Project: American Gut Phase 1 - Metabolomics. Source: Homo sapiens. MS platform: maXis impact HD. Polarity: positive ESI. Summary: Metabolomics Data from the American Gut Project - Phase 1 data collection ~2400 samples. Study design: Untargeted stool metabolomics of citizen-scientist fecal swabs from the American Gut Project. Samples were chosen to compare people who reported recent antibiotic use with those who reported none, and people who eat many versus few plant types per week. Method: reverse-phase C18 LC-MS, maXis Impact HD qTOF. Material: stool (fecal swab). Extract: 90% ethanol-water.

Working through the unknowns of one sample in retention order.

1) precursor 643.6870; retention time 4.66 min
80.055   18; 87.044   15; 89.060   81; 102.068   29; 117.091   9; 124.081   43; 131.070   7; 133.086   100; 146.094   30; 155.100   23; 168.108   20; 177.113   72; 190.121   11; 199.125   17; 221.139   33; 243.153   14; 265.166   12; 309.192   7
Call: By mass alone: 133.086 C6H13O3+, 131.070 C6H11O3+, 117.091 C6H13O2+, 89.060 C4H9O2+, 87.044 C4H7O2+. Often a marker: 133.086 (polyethylene glycol unit), 89.060 (polyethylene glycol unit); isomers are possible.

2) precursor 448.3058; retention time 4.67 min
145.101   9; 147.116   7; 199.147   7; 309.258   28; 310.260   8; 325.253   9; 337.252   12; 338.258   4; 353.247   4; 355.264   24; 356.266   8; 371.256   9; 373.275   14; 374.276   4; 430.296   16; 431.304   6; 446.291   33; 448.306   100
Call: Ion formula C26H42NO5+; adduct and structure open. Likely class: Steroids and steroid derivatives. (p = 1.00).
Peak formulas, by exact mass: 448.306 C26H42NO5+ (precursor); 431.304 C26H41NO4+•; 430.296 C26H40NO4+ (loss of H2O); 355.264 C24H35O2+ (loss of C2H7NO3); 353.247 C24H33O2+ (loss of C2H9NO3); 337.252 C24H33O+; 325.253 C23H33O+; 309.258 C23H33+; 147.116 C11H15+; 145.101 C11H13+

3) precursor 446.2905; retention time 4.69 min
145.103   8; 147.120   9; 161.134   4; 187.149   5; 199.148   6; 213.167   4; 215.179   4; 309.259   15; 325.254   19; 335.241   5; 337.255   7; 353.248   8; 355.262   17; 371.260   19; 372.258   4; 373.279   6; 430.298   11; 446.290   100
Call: Ion formula probably C26H40NO5+. This scan alone may not settle the call.

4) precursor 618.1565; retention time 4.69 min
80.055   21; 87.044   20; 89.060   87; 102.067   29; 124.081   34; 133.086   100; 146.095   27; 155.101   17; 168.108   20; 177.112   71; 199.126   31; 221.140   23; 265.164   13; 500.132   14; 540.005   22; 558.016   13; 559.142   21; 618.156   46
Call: By mass alone: 133.086 C6H13O3+, 89.060 C4H9O2+, 87.044 C4H7O2+. Often a marker: 133.086 (polyethylene glycol unit), 89.060 (polyethylene glycol unit); isomers are possible.

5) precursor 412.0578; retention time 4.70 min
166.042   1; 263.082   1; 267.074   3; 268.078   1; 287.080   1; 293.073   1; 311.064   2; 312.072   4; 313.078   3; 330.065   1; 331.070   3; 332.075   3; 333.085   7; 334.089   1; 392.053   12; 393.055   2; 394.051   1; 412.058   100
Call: Ion formula C17H13F3N3O4S+; adduct and structure open. Likely class: Azoles. (p = 1.00).
Peak formulas, by exact mass: 412.058 C17H13F3N3O4S+ (precursor); 333.085 C17H12F3N2O2+ (loss of HNO2S); 331.070 C17H10F3N2O2+ (loss of H3NO2S); 330.065 C14H13F3N2O2S+•; 313.078 C17H11F2N2O2+ (loss of H2FNO2S); 312.072 C14H11F3N2O3+•; 311.064 C14H10F3N2O3+; 293.073 C14H11F2N2O3+; 166.042 C4H6F2N3O2+

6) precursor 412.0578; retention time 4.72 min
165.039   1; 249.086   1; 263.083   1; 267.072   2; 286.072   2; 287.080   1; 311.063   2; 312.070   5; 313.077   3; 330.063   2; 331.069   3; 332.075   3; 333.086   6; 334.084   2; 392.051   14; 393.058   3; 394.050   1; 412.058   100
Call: [M+H]+ of C17H12F3N3O4S, probably Carboxylic acid celecoxib, NS(=O)(=O)c1ccc(-n2nc(C(F)(F)F)cc2-c2ccc(C(=O)O)cc2)cc1. Likely class: Azoles. (p = 0.82).
Possible structures for C17H12F3N3O4S [M+H]+ (probability): Carboxylic acid celecoxib, NS(=O)(=O)c1ccc(-n2nc(C(F)(F)F)cc2-c2ccc(C(=O)O)cc2)cc1, p=82%; something else, p=18%
Peak formulas, by exact mass: 412.058 C17H13F3N3O4S+ (precursor); 393.058 C17H13F2N3O4S+•; 392.051 C17H12F2N3O4S+ (loss of HF); 331.069 C17H10F3N2O2+ (piece *c1ccc(-n2nc(C(F)(F)F)cc2-c2ccc(C(=O)O)cc2)cc1); 312.070 C17H10F2N2O2+•; 287.080 C16H10F3N2+; 267.072 C16H13NOS+•; 263.083 C13H12FN2O3+

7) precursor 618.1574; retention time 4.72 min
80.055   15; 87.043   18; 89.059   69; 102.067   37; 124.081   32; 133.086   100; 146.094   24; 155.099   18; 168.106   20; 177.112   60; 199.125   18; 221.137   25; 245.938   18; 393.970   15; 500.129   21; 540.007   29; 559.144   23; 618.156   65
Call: By mass alone: 133.086 C6H13O3+, 89.059 C4H9O2+. Often a marker: 133.086 (polyethylene glycol unit), 89.059 (polyethylene glycol unit); isomers are possible.

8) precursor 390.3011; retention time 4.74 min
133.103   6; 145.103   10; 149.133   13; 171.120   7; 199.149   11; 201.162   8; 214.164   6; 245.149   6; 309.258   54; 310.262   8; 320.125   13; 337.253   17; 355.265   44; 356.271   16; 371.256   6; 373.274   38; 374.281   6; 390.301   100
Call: Ion formula C24H40NO3+; adduct and structure open. This scan alone may not settle the call. (p = 0.96).
Peak formulas, by exact mass: 390.301 C24H40NO3+ (precursor); 374.281 C24H38O3+•; 373.274 C24H37O3+ (loss of NH3); 337.253 C24H33O+ (loss of 2 H2O + NH3); 309.258 C23H33+ (loss of CH7NO3); 149.133 C11H17+

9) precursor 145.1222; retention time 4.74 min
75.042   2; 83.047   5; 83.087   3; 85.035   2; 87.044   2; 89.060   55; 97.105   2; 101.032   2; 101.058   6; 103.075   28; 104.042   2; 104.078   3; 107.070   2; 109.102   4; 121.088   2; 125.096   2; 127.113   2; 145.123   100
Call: Likely formula C8H16O2 ([M+H]+, ion C8H17O2+). This scan alone may not settle the call. (p = 0.90).
Possible structures for C8H16O2 [M+H]+ (probability): octanoate, CCCCCCCC(=O)O, p=21%; 6-Methylheptanoic acid, CC(C)CCCCC(=O)O, p=5%; Methyl heptanoate, CCCCCCC(=O)OC, p=4%; something else, p=70%
Peak formulas, by exact mass: 145.123 C8H17O2+ (precursor); 103.075 C5H11O2+ (loss of C3H6); 83.087 C6H11+ (loss of C2H6O2)

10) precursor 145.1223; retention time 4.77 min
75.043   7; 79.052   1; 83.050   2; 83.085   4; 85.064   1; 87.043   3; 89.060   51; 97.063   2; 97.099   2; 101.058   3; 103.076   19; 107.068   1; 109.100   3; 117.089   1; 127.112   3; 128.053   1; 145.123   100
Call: Likely formula C8H16O2 ([M+H]+, ion C8H17O2+). This scan alone may not settle the call. (p = 0.83).
Possible structures for C8H16O2 [M+H]+ (probability): octanoate, CCCCCCCC(=O)O, p=18%; Methyl heptanoate, CCCCCCC(=O)OC, p=7%; Hexyl acetate, CCCCCCOC(C)=O, p=6%; something else, p=69%
Peak formulas, by exact mass: 145.123 C8H17O2+ (precursor); 127.112 C8H15O+ (loss of H2O); 103.076 C5H11O2+ (loss of C3H6); 87.043 C4H7O2+ (loss of C4H10); 83.085 C6H11+ (loss of C2H6O2); 83.050 C5H7O+ (loss of C3H10O); 75.043 C3H7O2+ (loss of C5H10)

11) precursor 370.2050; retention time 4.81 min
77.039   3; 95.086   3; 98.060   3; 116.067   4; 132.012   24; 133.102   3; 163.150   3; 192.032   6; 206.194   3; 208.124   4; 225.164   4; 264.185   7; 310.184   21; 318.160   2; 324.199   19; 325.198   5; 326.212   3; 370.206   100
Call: Ion formula probably C19H32NO4S+. This scan alone may not settle the call.

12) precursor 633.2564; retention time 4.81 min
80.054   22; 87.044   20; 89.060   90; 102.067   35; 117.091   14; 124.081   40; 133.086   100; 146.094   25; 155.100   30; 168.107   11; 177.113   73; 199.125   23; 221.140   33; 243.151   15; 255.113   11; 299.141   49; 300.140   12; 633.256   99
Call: By mass alone: 133.086 C6H13O3+, 117.091 C6H13O2+, 89.060 C4H9O2+, 87.044 C4H7O2+. Often a marker: 133.086 (polyethylene glycol unit), 89.060 (polyethylene glycol unit); isomers are possible.

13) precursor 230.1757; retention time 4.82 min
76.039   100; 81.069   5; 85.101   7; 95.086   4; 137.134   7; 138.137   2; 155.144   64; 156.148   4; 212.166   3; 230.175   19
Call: [M+H]+ of C12H23NO3, probably Gly-C10:0, CCCCCCCCCC(=O)NCC(=O)O. Likely class: Carboxylic acids and derivatives. (p = 0.75).
Possible structures for C12H23NO3 [M+H]+ (probability): Gly-C10:0, CCCCCCCCCC(=O)NCC(=O)O, p=75%; something else, p=25%
Peak formulas, by exact mass: 230.175 C12H24NO3+ (precursor); 155.144 C10H19O+ (piece *C(=O)CCCCCCCCC); 95.086 C7H11+; 85.101 C6H13+ (piece *CCCCCC); 76.039 C2H6NO2+

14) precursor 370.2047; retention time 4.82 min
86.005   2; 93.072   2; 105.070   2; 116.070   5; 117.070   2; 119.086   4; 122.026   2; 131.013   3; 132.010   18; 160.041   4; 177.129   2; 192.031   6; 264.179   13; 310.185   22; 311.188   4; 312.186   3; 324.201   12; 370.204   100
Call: Ion formula probably C19H32NO4S+. This scan alone may not settle the call.

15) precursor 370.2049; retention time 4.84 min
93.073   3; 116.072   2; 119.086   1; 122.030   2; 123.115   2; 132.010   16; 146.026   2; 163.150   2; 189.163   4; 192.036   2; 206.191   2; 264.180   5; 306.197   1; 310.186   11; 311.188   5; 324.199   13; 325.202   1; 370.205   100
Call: Ion formula probably C19H32NO4S+. This scan alone may not settle the call.

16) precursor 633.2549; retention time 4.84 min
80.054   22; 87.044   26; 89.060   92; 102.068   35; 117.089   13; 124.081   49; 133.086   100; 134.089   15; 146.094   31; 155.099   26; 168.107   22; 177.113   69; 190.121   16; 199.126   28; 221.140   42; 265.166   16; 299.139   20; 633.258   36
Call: By mass alone: 133.086 C6H13O3+, 89.060 C4H9O2+, 87.044 C4H7O2+. Often a marker: 133.086 (polyethylene glycol unit), 89.060 (polyethylene glycol unit); isomers are possible.

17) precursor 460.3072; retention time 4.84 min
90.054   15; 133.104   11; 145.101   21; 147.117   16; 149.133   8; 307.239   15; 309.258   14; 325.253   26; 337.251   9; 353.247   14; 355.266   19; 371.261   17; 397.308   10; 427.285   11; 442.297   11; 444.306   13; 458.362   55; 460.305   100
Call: Ion formula probably C27H42NO5+. This scan alone may not settle the call.

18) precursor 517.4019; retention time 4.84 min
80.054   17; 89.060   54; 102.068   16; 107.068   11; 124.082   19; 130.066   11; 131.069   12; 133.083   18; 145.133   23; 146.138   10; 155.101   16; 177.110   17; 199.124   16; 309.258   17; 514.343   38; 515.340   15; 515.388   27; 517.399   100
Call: By mass alone: 145.133 C7H17N2O+, 130.066 C9H8N+, 89.060 C4H9O2+. Often a marker: 130.066 (indole methylene), 89.060 (polyethylene glycol unit); isomers are possible.

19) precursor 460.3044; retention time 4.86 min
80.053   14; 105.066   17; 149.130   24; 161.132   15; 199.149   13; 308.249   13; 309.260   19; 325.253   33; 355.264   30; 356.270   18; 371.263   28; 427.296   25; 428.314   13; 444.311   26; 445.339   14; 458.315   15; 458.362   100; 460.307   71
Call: Ion formula probably C27H42NO5+. This scan alone may not settle the call.

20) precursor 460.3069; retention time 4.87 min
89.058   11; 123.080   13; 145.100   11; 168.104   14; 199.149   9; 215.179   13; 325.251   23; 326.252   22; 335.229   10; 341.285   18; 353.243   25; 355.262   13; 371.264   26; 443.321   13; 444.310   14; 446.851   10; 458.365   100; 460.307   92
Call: Ion formula probably C27H42NO5+. This scan alone may not settle the call.

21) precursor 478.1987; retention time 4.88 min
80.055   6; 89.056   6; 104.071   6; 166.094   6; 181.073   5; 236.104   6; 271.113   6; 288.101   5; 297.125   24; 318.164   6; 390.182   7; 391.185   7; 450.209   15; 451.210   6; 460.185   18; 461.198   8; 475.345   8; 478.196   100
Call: Ion formula probably C26H28N3O6+. This scan alone may not settle the call.

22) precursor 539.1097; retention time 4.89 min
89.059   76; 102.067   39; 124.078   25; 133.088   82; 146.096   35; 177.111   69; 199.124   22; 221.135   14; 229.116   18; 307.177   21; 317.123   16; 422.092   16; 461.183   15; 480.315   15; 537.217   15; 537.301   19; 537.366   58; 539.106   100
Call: By mass alone: 146.096 C10H12N+, 102.067 C3H8N3O+, 89.059 C4H9O2+. Often a marker: 89.059 (polyethylene glycol unit); isomers are possible.

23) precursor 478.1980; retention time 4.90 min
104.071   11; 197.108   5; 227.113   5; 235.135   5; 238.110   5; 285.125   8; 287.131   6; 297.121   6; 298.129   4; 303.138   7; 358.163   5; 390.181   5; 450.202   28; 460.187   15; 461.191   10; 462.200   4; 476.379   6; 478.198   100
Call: Ion formula probably C26H28N3O6+. (p = 0.77).
Peak formulas, by exact mass: 478.198 C26H28N3O6+ (precursor); 460.187 C26H26N3O5+ (loss of H2O); 450.202 C25H28N3O5+ (loss of CO); 390.181 C23H24N3O3+ (loss of C3H4O3); 303.138 C21H19O2+; 298.129 C14H20NO6+; 297.121 C14H19NO6+•; 287.131 C20H17NO+•; 238.110 C15H14N2O+•; 235.135 C17H17N+•; 197.108 C13H13N2+; 104.071 C4H10NO2+

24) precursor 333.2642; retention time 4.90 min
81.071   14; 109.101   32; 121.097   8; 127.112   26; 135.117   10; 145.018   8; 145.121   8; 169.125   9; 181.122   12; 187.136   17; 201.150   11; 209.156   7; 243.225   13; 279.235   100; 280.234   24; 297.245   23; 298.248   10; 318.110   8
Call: Ion formula probably C18H37O5+.

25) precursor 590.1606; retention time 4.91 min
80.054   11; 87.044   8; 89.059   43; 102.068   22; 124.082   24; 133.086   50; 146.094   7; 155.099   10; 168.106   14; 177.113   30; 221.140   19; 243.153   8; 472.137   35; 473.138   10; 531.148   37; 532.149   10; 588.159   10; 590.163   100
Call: By mass alone: 133.086 C6H13O3+, 89.059 C4H9O2+, 87.044 C4H7O2+. Often a marker: 133.086 (polyethylene glycol unit), 89.059 (polyethylene glycol unit); isomers are possible.
